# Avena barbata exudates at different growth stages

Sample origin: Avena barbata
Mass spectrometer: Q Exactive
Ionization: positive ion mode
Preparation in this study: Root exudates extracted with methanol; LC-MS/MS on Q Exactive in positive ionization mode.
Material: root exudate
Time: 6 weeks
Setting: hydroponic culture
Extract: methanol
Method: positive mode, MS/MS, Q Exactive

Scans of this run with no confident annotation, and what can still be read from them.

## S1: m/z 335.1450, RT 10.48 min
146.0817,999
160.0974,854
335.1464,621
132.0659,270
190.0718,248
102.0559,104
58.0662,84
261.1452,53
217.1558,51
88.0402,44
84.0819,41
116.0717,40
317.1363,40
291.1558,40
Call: Low-mass fragments fit 146.0817 C6H12NO3+, 132.0659 C5H10NO3+, 102.0559 C4H8NO2+, 58.0662 C3H8N+.

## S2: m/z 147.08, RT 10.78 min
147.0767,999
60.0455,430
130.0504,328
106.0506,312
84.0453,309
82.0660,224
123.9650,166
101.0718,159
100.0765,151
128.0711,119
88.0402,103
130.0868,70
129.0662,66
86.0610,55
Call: Unknown.

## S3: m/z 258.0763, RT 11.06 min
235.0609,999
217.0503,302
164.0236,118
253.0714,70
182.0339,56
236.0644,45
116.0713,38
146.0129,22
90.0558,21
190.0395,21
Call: Likely calcium adduct ion: CaC8H16N3O4+.
